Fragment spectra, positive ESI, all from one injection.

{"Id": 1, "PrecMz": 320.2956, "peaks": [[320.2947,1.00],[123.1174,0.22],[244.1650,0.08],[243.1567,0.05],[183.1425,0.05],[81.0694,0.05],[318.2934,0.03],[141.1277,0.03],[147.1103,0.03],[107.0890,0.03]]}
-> Tentative composition C21H38NO+. tR 4.9 min.

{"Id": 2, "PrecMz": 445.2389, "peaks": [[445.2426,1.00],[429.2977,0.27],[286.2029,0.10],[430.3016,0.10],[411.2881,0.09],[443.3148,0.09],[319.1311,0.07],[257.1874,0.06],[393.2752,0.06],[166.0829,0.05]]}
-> Tentative composition C20H38NaO9+. This scan alone may not settle the call. tR 4.9 min.

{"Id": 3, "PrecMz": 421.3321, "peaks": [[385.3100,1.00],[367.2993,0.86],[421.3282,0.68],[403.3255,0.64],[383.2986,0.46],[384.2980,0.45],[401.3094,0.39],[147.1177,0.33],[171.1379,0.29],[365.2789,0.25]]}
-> Ion formula C26H45O4+; adduct and structure open. tR 4.9 min.

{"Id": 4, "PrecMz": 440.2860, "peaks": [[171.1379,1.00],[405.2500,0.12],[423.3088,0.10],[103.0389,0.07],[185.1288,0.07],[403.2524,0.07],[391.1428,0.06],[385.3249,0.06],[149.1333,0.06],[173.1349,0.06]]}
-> [M+NH4]+ of C20H38O9, probably CCCCCCCC(=O)OCCOCCOCCOCCOCCOCC(=O)O. This scan alone may not settle the call. tR 4.9 min.
Possible structures for C20H38O9 [M+NH4]+ (probability): CCCCCCCC(=O)OCCOCCOCCOCCOCCOCC(=O)O, p=0.72; other, p=0.28
Peak assignments: m/z 103.0389 C4H7O3+; m/z 171.1379 C10H19O2+; m/z 405.2500 C20H37O8+

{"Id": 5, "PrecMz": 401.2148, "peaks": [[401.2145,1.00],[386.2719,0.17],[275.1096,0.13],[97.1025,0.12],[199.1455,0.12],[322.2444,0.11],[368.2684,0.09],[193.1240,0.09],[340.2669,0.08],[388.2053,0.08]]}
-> Ion formula C18H34NaO8+; adduct and structure open. This scan alone may not settle the call. tR 4.9 min.

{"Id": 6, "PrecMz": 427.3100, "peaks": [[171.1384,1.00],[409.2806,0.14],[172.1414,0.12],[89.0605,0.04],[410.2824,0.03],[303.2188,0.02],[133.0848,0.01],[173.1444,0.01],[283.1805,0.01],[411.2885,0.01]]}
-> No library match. Formula candidates: C22H43N4O2S+, score 0.32. Fragments with one fitting formula: 171.1384 C10H19O2+. tR 4.9 min.

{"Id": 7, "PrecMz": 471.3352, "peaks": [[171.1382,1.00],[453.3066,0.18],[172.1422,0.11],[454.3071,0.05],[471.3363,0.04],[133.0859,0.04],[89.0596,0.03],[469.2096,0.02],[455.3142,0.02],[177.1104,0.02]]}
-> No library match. Formula candidates: C27H43N4O3+, score 0.11. Fragments with one fitting formula: 171.1382 C10H19O2+. tR 4.9 min.

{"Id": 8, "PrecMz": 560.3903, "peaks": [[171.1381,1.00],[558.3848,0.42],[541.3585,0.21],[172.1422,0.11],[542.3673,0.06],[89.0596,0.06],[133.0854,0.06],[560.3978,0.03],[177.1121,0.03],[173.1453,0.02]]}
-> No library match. Formula: undetermined. Fragments with one fitting formula: 171.1381 C10H19O2+, 89.0596 C4H9O2+. tR 5.0 min.

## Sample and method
Species: Homo sapiens
Mass spectrometer: maXis
Study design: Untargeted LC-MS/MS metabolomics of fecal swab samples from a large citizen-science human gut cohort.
Clinical group: unhealthy (not otherwise specified)
Material: feces
Extract: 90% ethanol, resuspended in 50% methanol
Title: AmericanGut3K dataset
